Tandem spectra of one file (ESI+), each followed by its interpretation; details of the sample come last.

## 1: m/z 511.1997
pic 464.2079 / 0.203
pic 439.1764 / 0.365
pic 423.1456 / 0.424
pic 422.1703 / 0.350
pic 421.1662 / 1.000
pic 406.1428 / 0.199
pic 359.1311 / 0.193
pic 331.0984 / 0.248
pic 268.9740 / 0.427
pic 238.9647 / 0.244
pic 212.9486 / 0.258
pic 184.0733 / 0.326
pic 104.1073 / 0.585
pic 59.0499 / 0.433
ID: Fragments with one fitting formula: 104.1073 C5H14NO+, 59.0499 C3H7O+. Formula: undetermined. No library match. RT 16.9 min.

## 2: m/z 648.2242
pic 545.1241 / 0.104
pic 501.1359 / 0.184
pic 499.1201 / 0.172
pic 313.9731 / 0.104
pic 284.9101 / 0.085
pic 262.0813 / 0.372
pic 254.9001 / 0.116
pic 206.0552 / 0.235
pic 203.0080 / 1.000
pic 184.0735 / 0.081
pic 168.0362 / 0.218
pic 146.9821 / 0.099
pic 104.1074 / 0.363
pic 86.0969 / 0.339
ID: Fragments with one fitting formula: 104.1074 C5H14NO+, 86.0969 C5H12N+. Formula: undetermined. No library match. RT 16.9 min.

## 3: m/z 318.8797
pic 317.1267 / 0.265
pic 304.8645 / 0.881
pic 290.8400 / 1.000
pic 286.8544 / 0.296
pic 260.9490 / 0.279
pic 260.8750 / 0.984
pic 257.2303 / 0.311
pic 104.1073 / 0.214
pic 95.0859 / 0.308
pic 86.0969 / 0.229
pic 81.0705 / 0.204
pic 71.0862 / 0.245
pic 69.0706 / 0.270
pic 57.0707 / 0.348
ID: Likely inorganic or metal-containing ion. RT 16.9 min.

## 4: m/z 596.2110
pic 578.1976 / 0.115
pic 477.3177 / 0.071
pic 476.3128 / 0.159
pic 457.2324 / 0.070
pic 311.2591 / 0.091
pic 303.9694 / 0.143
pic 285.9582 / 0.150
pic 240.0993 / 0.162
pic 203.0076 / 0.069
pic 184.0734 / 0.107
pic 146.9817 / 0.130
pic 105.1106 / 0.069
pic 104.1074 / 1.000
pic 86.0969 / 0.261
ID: Fragments with one fitting formula: 104.1074 C5H14NO+, 86.0969 C5H12N+. Formula: undetermined. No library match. RT 16.7 min.

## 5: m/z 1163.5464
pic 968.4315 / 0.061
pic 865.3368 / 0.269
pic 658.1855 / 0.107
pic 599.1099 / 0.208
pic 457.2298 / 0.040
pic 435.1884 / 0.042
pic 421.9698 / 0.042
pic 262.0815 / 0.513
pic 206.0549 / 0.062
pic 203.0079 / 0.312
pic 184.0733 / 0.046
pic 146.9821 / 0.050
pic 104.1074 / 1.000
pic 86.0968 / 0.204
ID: Fragments with one fitting formula: 104.1074 C5H14NO+, 86.0968 C5H12N+. Formula: undetermined. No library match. RT 16.7 min.

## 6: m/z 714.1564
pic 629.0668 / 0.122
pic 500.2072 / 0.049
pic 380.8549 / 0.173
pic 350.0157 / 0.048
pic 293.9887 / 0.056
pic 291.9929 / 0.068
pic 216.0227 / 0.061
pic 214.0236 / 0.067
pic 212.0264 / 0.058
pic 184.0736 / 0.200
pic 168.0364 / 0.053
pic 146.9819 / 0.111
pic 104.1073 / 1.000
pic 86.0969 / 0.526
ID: Fragments with one fitting formula: 104.1073 C5H14NO+, 86.0969 C5H12N+. Formula: undetermined. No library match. RT 16.8 min.

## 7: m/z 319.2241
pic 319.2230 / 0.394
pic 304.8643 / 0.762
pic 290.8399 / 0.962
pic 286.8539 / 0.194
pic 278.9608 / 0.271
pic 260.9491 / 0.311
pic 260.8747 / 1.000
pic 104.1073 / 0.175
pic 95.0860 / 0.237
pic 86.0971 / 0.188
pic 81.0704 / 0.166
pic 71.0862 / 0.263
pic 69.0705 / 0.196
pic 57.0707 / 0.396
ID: Fragments with one fitting formula: 104.1073 C5H14NO+, 95.0860 C7H11+, 86.0971 C5H12N+, 81.0704 C6H9+, 71.0862 C5H11+, 69.0705 C5H9+, 57.0707 C4H9+. Formula: undetermined. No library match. RT 16.9 min.

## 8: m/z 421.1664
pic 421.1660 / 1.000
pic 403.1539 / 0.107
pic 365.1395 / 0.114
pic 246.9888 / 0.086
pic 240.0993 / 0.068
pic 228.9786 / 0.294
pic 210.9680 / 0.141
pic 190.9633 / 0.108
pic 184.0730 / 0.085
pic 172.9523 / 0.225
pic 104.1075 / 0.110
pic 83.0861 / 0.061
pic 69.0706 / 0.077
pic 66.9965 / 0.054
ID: Fragments with one fitting formula: 104.1075 C5H14NO+, 83.0861 C6H11+, 69.0706 C5H9+. Formula: undetermined. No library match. RT 16.7 min.

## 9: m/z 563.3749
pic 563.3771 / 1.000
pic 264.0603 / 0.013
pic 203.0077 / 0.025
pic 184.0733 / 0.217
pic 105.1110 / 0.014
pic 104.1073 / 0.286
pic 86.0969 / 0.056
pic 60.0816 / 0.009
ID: Fragments with one fitting formula: 104.1073 C5H14NO+, 86.0969 C5H12N+. Formula: undetermined. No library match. RT 16.8 min.

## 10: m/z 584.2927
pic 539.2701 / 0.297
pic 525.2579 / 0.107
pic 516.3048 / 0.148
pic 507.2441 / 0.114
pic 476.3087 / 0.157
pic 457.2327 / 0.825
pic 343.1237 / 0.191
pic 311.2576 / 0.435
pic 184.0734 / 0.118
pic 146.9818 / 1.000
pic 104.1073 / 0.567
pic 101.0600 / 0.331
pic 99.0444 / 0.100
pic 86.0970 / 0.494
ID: Fragments with one fitting formula: 104.1073 C5H14NO+, 101.0600 C5H9O2+, 99.0444 C5H7O2+, 86.0970 C5H12N+. Formula: undetermined. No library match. RT 16.6 min.

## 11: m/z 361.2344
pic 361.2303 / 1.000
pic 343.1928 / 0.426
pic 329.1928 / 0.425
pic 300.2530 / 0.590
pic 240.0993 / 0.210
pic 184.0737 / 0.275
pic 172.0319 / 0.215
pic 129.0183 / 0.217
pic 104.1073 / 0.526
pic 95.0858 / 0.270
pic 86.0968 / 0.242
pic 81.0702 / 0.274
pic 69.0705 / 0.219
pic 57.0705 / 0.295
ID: Fragments with one fitting formula: 104.1073 C5H14NO+, 95.0858 C7H11+, 86.0968 C5H12N+, 81.0702 C6H9+, 69.0705 C5H9+, 57.0705 C4H9+. Formula: undetermined. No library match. RT 16.8 min.

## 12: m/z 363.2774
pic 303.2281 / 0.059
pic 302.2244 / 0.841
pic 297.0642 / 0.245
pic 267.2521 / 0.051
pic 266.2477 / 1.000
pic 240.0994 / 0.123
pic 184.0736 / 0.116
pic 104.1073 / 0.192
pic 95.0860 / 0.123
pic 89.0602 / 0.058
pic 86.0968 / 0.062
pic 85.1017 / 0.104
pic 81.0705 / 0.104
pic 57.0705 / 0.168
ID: Fragments with one fitting formula: 104.1073 C5H14NO+, 95.0860 C7H11+, 89.0602 C4H9O2+, 86.0968 C5H12N+, 85.1017 C6H13+, 81.0705 C6H9+, 57.0705 C4H9+. Formula: undetermined. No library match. RT 16.9 min.

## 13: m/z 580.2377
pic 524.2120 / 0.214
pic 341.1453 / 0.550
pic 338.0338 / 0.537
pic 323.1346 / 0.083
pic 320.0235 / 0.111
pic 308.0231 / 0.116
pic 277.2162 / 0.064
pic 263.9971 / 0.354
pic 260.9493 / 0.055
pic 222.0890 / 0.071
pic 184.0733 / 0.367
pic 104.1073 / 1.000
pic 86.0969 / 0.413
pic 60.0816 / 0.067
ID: Fragments with one fitting formula: 104.1073 C5H14NO+, 86.0969 C5H12N+, 60.0816 C3H10N+. Formula candidates: C32H40NO5P2+ 0.35; C26H39NNaO12+ 0.14. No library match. RT 16.9 min.

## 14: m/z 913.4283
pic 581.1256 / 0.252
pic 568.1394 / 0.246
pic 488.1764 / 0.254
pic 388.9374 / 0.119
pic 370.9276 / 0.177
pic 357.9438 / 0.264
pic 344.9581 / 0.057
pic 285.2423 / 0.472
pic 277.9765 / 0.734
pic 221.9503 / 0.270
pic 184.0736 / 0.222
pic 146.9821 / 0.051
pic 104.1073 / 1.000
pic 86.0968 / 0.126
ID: Fragments with one fitting formula: 104.1073 C5H14NO+, 86.0968 C5H12N+. Formula: undetermined. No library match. RT 16.9 min.

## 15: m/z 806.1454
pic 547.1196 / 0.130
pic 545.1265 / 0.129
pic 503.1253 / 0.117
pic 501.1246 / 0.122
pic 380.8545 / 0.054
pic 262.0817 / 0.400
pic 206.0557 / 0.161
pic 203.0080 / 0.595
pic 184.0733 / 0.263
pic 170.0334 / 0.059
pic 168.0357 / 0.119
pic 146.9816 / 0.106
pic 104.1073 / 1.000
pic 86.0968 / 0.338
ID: Fragments with one fitting formula: 104.1073 C5H14NO+, 86.0968 C5H12N+. Formula: undetermined. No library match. RT 16.9 min.

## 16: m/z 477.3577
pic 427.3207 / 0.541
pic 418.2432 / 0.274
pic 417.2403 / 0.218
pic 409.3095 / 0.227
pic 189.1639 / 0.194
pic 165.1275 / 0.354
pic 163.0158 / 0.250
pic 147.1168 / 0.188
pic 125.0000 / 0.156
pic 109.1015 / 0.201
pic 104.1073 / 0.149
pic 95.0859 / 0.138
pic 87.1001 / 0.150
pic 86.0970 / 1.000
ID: Fragments with one fitting formula: 147.1168 C11H15+, 109.1015 C8H13+, 104.1073 C5H14NO+, 95.0859 C7H11+, 86.0970 C5H12N+. Formula: undetermined. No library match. RT 16.7 min.

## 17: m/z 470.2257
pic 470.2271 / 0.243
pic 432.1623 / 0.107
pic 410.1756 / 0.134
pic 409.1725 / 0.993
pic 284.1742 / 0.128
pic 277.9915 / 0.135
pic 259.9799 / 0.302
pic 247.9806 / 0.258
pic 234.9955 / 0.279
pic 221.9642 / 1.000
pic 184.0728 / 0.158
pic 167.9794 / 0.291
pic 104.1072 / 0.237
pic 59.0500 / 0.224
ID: Fragments with one fitting formula: 104.1072 C5H14NO+. Formula: undetermined. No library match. RT 17.0 min.

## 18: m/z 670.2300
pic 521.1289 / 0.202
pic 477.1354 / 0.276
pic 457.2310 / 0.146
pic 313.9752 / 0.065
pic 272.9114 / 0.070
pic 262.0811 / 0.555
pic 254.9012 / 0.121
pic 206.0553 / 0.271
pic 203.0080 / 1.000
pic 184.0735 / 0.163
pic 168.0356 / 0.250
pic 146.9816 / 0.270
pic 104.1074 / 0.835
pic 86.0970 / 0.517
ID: Fragments with one fitting formula: 104.1074 C5H14NO+, 86.0970 C5H12N+. Formula: undetermined. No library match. RT 16.6 min.

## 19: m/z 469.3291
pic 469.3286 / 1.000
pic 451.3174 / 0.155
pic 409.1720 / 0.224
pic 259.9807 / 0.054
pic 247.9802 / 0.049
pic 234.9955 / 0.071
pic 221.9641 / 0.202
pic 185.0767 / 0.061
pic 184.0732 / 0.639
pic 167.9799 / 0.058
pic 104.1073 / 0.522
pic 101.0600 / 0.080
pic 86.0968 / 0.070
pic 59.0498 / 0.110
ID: Fragments with one fitting formula: 104.1073 C5H14NO+, 101.0600 C5H9O2+, 86.0968 C5H12N+, 59.0498 C3H7O+. Formula: undetermined. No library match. RT 16.8 min.

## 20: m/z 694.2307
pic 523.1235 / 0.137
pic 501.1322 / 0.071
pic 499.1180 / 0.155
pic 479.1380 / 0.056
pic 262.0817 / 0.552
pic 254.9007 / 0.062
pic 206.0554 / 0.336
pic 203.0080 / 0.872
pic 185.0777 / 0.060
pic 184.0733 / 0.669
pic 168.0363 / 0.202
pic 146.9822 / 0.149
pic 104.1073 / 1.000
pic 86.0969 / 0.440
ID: Fragments with one fitting formula: 104.1073 C5H14NO+, 86.0969 C5H12N+. Formula: undetermined. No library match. RT 16.8 min.

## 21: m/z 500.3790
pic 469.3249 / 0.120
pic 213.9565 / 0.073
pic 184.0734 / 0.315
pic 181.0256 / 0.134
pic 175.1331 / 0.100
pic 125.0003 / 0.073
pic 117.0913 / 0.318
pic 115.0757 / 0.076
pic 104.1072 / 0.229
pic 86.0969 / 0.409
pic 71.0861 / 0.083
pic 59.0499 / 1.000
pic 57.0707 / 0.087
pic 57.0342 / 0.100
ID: Fragments with one fitting formula: 117.0913 C6H13O2+, 115.0757 C6H11O2+, 104.1072 C5H14NO+, 86.0969 C5H12N+, 71.0861 C5H11+, 59.0499 C3H7O+, 57.0707 C4H9+, 57.0342 C3H5O+. Formula: undetermined. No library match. RT 17.1 min.

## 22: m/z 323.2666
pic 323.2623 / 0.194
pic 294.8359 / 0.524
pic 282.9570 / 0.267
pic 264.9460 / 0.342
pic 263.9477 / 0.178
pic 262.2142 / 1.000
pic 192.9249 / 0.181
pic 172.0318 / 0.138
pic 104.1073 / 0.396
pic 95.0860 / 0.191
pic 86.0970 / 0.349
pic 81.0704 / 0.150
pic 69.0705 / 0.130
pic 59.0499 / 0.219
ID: Fragments with one fitting formula: 104.1073 C5H14NO+, 95.0860 C7H11+, 86.0970 C5H12N+, 81.0704 C6H9+, 69.0705 C5H9+, 59.0499 C3H7O+. Formula: undetermined. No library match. RT 16.7 min.

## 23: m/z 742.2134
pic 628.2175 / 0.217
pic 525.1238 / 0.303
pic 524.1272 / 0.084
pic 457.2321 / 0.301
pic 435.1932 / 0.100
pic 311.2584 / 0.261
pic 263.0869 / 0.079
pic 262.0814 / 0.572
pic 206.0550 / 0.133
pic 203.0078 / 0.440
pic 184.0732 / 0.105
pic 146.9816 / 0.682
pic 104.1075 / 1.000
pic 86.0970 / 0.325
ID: Fragments with one fitting formula: 104.1075 C5H14NO+, 86.0970 C5H12N+. Formula: undetermined. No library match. RT 16.6 min.

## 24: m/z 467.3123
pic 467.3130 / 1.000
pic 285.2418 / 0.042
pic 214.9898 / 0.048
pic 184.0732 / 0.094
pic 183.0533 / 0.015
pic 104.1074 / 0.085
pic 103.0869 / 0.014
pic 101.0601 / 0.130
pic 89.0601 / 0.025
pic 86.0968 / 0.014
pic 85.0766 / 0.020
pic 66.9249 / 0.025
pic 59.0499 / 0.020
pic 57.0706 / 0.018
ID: Fragments with one fitting formula: 104.1074 C5H14NO+, 103.0869 C4H11N2O+, 101.0601 C5H9O2+, 89.0601 C4H9O2+, 86.0968 C5H12N+, 85.0766 C4H9N2+, 59.0499 C3H7O+, 57.0706 C4H9+. Formula: undetermined. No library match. RT 17.0 min.

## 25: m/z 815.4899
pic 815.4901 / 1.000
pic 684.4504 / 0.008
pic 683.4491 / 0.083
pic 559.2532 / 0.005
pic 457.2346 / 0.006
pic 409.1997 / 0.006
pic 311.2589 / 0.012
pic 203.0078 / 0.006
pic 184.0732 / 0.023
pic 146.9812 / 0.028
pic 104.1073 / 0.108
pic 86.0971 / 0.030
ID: Losses from the precursor: C5H8O4 to 683.4491. Fragments with one fitting formula: 104.1073 C5H14NO+, 86.0971 C5H12N+. Formula: undetermined. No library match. RT 16.7 min.

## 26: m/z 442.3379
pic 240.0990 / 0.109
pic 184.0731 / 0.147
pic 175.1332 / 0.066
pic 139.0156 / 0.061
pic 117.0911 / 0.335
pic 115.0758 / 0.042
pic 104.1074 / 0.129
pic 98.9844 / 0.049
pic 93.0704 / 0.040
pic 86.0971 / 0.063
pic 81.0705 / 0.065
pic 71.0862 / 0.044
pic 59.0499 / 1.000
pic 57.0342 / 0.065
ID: [M+NH4]+ of C21H44O8; probably PPG (7), CC(O)COC(C)COC(C)COC(C)COC(C)COC(C)COC(C)CO or a near isomer. Likely class: Organooxygen compounds. RT 16.8 min.
Structure candidates for C21H44O8 [M+NH4]+, most likely first: PPG (7), CC(O)COC(C)COC(C)COC(C)COC(C)COC(C)COC(C)CO 0.32; CC(O)COCC(C)OCC(C)OCC(C)OCC(C)OCC(C)OCC(C)O 0.06; none of these 0.62
Annotated peaks: 57.0342 C3H5O+; 59.0499 C3H7O+; 71.0862 C5H11+; 81.0705 C6H9+; 93.0704 C7H9+; 115.0758 C6H11O2+; 117.0911 C6H13O2+; 175.1332 C9H19O3+; 184.0731 C9H12O4+•

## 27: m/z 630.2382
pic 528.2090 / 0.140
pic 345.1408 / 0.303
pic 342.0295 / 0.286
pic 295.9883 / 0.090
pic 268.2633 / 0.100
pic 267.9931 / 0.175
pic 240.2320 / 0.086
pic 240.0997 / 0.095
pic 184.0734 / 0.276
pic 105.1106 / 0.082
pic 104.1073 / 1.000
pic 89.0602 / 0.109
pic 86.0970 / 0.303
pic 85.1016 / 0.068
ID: Fragments with one fitting formula: 104.1073 C5H14NO+, 89.0602 C4H9O2+, 86.0970 C5H12N+, 85.1016 C6H13+. Formula: undetermined. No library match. RT 17.0 min.

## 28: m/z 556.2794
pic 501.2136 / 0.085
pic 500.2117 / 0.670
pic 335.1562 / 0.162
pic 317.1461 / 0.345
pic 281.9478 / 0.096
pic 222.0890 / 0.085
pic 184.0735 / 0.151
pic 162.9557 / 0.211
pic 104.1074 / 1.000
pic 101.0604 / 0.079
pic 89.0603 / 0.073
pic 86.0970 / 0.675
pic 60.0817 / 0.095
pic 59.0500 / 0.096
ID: A weak lead: LPC 18:3, C26H48NO7P, [M+K]+. RT 16.8 min.
Annotated peaks: 59.0500 C3H7O+; 60.0817 C3H10N+; 86.0970 C5H12N+; 101.0604 C5H9O2+; 104.1074 C5H14NO+; 162.9557 C2H5KO4P+

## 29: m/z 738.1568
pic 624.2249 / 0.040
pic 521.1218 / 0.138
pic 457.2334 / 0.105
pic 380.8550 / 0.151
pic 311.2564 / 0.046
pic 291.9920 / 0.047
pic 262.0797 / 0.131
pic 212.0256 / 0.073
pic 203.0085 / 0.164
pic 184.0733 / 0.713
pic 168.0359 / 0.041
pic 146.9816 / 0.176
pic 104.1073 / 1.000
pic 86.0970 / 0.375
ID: Fragments with one fitting formula: 104.1073 C5H14NO+, 86.0970 C5H12N+. Formula: undetermined. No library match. RT 16.9 min.

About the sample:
Source: Bathymodiolus azoricus
MS platform: Q Exactive
Preparation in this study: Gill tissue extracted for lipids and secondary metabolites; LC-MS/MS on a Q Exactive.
Run details: material: gill tissue
Dataset: Bathymodiolus comp
Tags: metabolomics
Repository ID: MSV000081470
